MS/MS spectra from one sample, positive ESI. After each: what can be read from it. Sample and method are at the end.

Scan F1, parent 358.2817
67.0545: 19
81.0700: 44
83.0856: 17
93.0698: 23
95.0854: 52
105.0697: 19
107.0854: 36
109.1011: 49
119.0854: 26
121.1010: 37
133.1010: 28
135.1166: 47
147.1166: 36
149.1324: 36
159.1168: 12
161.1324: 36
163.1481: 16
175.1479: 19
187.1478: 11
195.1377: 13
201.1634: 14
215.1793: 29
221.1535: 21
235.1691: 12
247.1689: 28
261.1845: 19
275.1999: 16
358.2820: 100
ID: Low-mass fragments fit 163.1481 C12H19+, 161.1324 C12H17+, 149.1324 C11H17+, 147.1166 C11H15+, 135.1166 C10H15+, 133.1010 C10H13+, 121.1010 C9H13+, 119.0854 C9H11+, 109.1011 C8H13+, 107.0854 C8H11+, 105.0697 C8H9+, 95.0854 C7H11+, 93.0698 C7H9+, 83.0856 C6H11+, 81.0700 C6H9+, 67.0545 C5H7+. RT = 5.7 min

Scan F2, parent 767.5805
81.0699: 7 <C6H9+>
95.0854: 7 <C7H11+>
107.0854: 5 <C8H11+>
109.1012: 7 <C8H13+>
121.1012: 6 <C9H13+>
135.1167: 8 <C10H15+>
147.1168: 6 <C11H15+>
149.1322: 5 <C11H17+>
161.1328: 7 <C12H17+>
163.1474: 3
175.1485: 6 <C13H19+>
181.1226: 4 <C11H17O2+>
189.1637: 5 <C14H21+>
195.1380: 8 <C12H19O2+>
201.1636: 5 <C15H21+>
203.1797: 4 <C15H23+>
215.1792: 10 <C16H23+>
221.1535: 7 <C14H21O2+>
229.1944: 7 <C17H25+>
243.2100: 4 <C18H27+>
247.1687: 6 <C16H23O2+>
261.1850: 2
275.2000: 4
321.2589: 7
339.2686: 15 <C24H35O+>
357.2785: 100 <C24H37O2+>
358.2824: 14
ID: [M+H]+ of C48H78O7; a weak lead is CC(CCC(=O)OC1CCC2(C)C(CCC3C2CC(O)C2(C)C(C(C)CCC(=O)O)CCC32)C1)C1CCC2C3CCC4CC(O)CCC4(C)C3CC(O)C12C or something close to it. Likely class: Steroids and steroid derivatives. RT = 5.8 min

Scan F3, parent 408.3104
81.0701: 3
93.0699: 3
95.0854: 5 <C7H11+>
107.0855: 6 <C8H11+>
109.1012: 5 <C8H13+>
119.0855: 5 <C9H11+>
121.1010: 7 <C9H13+>
133.1011: 3
145.1007: 3
147.1168: 9 <C11H15+>
149.1324: 3
159.1167: 7 <C12H15+>
161.1321: 6 <C12H17+>
185.1326: 2
189.1626: 3
199.1474: 6 <C15H19+>
211.1477: 2
213.1637: 6 <C16H21+ (loss of C8H21NO4)>
227.1797: 5
279.2108: 3
319.2419: 7 <C24H31+ (loss of H11NO4)>
337.2523: 45 <C24H33O+ (loss of H9NO3)>
338.2563: 6
355.2631: 100 <C24H35O2+ (loss of 2 H2O + NH3)>
356.2669: 15
373.2737: 33 <C24H37O3+ (loss of H2O + NH3)>
374.2769: 7
408.3101: 3 <precursor>
ID: [M+NH4]+ of C24H38O4; a weak lead is 7alpha-hydroxy-3-oxo-5beta-cholan-24-oate, CC(CCC(=O)O)C1CCC2C3C(O)CC4CC(=O)CCC4(C)C3CCC12C or something close to it. Likely class: Steroids and steroid derivatives. RT = 5.8 min.
Possible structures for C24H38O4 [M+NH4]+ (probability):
- Apocholic acid, CC(CCC(=O)O)C1CCC2=C3CCC4CC(O)CCC4(C)C3CC(O)C21C: 30%
- 7alpha-hydroxy-3-oxo-5beta-cholan-24-oate, CC(CCC(=O)O)C1CCC2C3C(O)CC4CC(=O)CCC4(C)C3CCC12C: 12%
- other: 58%

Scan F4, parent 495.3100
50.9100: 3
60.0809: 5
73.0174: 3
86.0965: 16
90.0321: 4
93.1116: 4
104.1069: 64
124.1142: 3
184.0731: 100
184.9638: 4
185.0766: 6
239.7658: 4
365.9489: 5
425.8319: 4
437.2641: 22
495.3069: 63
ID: Low-mass fragments fit 104.1069 C5H14NO+, 86.0965 C5H12N+. Often a marker: 104.1069 (choline); isomers are possible. RT = 5.8 min

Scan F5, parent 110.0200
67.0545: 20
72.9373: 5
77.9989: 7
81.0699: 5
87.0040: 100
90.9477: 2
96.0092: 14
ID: Not annotated. RT = 5.8 min

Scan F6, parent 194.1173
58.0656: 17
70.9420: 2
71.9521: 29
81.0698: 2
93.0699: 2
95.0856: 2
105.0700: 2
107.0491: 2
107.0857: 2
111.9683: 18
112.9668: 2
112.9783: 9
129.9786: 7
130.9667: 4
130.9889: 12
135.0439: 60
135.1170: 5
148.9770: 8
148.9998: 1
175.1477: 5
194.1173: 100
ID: C11H16NO2+; most likely C11H16NO2 as [M]+. No structure assigned. RT = 5.8 min

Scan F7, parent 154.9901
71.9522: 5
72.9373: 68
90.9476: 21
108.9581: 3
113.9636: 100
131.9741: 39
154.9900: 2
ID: Likely inorganic or metal-containing ion. RT = 5.9 min

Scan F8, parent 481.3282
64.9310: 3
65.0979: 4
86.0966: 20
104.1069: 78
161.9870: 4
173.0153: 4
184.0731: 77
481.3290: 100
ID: Low-mass fragments fit 104.1069 C5H14NO+, 86.0966 C5H12N+. Often a marker: 104.1069 (choline); isomers are possible. RT = 5.9 min

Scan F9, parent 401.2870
52.9092: 2
81.0700: 3 <C6H9+>
92.0545: 2
115.0366: 29 <C3H8NaO3+>
133.1007: 3 <C10H13+>
213.1635: 3 <C16H21+ (loss of C4H21NaO6)>
228.1815: 2
238.7545: 3
383.3311: 11
401.2878: 100 <precursor>
ID: C20H42NaO6+; most likely C20H42O6 as [M+Na]+. No structure assigned. This scan alone may not settle the call. RT = 6.0 min

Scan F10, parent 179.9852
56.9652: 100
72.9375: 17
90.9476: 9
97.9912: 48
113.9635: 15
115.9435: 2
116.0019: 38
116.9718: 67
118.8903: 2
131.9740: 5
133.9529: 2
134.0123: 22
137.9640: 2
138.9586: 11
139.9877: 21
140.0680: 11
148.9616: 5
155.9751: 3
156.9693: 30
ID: Likely inorganic or metal-containing ion. RT = 6.0 min

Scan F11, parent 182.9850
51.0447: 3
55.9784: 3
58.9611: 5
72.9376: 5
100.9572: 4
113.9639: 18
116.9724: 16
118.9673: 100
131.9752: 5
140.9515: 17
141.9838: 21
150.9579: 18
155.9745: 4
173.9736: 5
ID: Likely inorganic or metal-containing ion. RT = 6.1 min

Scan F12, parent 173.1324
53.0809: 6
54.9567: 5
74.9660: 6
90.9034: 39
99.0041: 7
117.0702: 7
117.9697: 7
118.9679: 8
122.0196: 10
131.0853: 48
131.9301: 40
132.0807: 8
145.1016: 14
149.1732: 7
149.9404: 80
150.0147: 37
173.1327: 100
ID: Best ion formula, uncertain: C13H17+. Much of the strong signal is not assigned to this ion. RT = 6.1 min

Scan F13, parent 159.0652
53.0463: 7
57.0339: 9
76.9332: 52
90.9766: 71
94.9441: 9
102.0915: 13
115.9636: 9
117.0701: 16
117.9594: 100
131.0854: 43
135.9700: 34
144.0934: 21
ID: Likely inorganic or metal-containing ion. This scan alone may not settle the call. RT = 6.1 min

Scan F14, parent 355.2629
50.9464: 5
64.9768: 5
71.0919: 5
95.0851: 10 <C7H11+>
101.0594: 6 <C5H9O2+>
105.0697: 6 <C8H9+>
107.0858: 30 <C8H11+>
109.1011: 32 <C8H13+>
121.1012: 9 <C9H13+>
133.1010: 8 <C10H13+>
135.1174: 8 <C10H15+>
145.1014: 9 <C11H13+>
175.1492: 8
179.0338: 42
197.0452: 7
299.0931: 7
337.2565: 7
355.2631: 100 <precursor>
ID: Ion formula C24H35O2+; adduct and structure open. RT = 6.1 min

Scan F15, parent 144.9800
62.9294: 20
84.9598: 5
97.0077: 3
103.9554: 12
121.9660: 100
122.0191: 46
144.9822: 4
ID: Likely inorganic or metal-containing ion. RT = 6.2 min

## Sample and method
Organism: Rattus norvegicus
MS platform: Q Exactive
Method: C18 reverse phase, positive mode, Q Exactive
Material: cecum
Setting: site MI
Extract: 50% MeOH
Data set: CMI - SEED - Cecum Metabolomics
